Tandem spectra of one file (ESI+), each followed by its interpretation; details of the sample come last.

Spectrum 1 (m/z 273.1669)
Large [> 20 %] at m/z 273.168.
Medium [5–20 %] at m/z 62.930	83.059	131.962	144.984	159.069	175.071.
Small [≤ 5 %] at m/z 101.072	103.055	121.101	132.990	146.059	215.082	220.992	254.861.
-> Low-mass fragments fit 121.101 C9H13+, 103.055 C8H7+. Retention 1553 s.

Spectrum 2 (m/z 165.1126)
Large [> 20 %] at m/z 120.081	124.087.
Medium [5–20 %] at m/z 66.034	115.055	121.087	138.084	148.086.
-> Best ion formula, uncertain: C8H13N4+. Retention 1573 s.

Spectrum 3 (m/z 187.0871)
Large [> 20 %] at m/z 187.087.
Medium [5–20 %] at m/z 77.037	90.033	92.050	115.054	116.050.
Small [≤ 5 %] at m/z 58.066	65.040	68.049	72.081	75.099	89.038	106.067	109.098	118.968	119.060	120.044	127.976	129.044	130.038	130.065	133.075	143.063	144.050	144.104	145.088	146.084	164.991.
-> [M+H]+ of C11H10N2O; best candidate, uncertain: Deoxyvasicinone, O=c1c2ccccc2nc2n1CCC2. Likely class: Diazanaphthalenes. Retention 1580 s.
Chance of each structure for C11H10N2O [M+H]+: Deoxyvasicinone, O=c1c2ccccc2nc2n1CCC2: 0.61 | none of these: 0.39

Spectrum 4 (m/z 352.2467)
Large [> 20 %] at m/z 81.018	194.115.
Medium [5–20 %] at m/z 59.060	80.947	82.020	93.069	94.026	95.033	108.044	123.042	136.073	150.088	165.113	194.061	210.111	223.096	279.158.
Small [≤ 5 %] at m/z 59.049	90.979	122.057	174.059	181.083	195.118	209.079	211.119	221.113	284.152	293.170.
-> C18H35NNaO4+; most likely C18H35NO4 as [M+Na]+. No structure assigned. Retention 1582 s.
Chance of each structure for C18H35NO4 [M+Na]+: CCCCCCCCC1OOC(CCCCCCCC(N)=O)O1 (in silico): 0.19 | none of these: 0.81

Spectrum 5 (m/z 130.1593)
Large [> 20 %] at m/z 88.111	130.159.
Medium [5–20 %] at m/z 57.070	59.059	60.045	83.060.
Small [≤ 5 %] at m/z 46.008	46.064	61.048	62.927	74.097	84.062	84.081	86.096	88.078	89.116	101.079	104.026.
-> Ion formula C8H20N+; adduct and structure open. This scan alone may not settle the call. Retention 1584 s.

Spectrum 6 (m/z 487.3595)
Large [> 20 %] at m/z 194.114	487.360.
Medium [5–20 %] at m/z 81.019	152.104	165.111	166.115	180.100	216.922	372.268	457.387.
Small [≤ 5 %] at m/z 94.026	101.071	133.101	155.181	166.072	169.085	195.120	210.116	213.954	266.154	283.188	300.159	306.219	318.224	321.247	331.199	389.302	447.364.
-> Low-mass fragments fit 133.101 C10H13+, 101.071 C4H9N2O+. Retention 1601 s.

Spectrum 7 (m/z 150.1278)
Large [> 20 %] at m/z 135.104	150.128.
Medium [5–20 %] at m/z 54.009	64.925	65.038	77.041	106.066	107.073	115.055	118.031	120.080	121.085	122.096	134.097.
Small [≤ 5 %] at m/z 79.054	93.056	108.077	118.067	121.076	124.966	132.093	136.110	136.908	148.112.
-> Ion formula C10H16N+; adduct and structure open. This scan alone may not settle the call. Retention 1641 s.

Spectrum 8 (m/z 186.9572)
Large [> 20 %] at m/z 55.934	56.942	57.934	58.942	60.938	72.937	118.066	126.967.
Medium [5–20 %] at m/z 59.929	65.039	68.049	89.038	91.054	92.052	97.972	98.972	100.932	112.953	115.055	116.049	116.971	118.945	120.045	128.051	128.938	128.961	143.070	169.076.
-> Likely inorganic or metal-containing ion. Retention 1648 s.

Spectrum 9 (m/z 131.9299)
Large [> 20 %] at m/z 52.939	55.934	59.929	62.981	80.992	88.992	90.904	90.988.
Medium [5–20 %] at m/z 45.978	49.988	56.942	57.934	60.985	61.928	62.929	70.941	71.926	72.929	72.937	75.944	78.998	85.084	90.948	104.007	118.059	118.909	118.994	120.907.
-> Likely inorganic or metal-containing ion. Retention 1649 s.

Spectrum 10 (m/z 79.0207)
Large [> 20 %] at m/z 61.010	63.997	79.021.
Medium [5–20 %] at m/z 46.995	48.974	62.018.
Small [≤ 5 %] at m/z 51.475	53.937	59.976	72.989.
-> Likely Dimethyl sulfoxide, C[S+](C)[O-] (C2H6OS, [M+H]+). Retention 1659 s.
Chance of each structure for C2H6OS [M+H]+: Dimethyl sulfoxide, C[S+](C)[O-]: 0.78 | none of these: 0.22

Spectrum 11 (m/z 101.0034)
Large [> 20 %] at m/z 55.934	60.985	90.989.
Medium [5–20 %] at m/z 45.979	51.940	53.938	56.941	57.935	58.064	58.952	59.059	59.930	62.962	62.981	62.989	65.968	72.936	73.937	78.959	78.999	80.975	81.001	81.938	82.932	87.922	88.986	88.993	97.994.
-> Likely inorganic or metal-containing ion. Retention 1662 s.

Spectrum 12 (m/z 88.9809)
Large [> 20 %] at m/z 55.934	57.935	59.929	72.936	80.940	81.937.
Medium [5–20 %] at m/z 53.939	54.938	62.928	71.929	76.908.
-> Likely inorganic or metal-containing ion. Retention 1672 s.

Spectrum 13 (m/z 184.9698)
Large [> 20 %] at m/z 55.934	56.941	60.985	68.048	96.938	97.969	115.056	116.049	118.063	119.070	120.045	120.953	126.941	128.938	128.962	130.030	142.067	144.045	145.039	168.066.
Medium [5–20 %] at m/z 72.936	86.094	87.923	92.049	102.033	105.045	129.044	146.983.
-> Mass differences fit CH2O2 + H2O to 120.953. Retention 1736 s.

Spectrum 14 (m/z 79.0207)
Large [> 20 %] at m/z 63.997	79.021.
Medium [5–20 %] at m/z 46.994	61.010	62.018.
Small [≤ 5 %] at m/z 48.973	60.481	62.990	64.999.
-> Likely Dimethyl sulfoxide, C[S+](C)[O-] (C2H6OS, [M+H]+). Retention 1747 s.
Chance of each structure for C2H6OS [M+H]+: Dimethyl sulfoxide, C[S+](C)[O-]: 0.78 | none of these: 0.22

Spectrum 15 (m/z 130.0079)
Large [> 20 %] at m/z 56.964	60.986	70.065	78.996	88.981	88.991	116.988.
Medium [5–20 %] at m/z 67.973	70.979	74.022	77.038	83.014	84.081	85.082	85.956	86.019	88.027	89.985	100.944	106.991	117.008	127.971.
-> Mass differences fit CO2 to 86.019. Retention 1784 s.

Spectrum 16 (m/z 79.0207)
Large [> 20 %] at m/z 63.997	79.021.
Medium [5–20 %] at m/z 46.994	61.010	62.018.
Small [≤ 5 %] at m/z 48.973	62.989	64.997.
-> Assigned ions: 62.989 CH3OS+, 61.010 C2H5S+. Likely Dimethyl sulfoxide, C[S+](C)[O-] (C2H6OS, [M+H]+). Retention 1798 s.
Chance of each structure for C2H6OS [M+H]+: Dimethyl sulfoxide, C[S+](C)[O-]: 0.78 | none of these: 0.22

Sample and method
Organism: Pseudomonas aeruginosa
MS platform: timsTOF Pro
Study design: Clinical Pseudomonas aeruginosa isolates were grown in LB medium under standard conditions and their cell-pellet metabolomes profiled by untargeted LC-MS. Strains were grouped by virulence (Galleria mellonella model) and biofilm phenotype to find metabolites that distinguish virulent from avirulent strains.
Time: grown to OD600 about 2
Material: bacterial cell pellet
Medium: LB medium
Strain: isolate F2165
Extract: methanol
Method: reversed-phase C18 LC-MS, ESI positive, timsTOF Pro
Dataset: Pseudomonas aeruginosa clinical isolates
Tags: Pseudomonas aeruginosa
Accession: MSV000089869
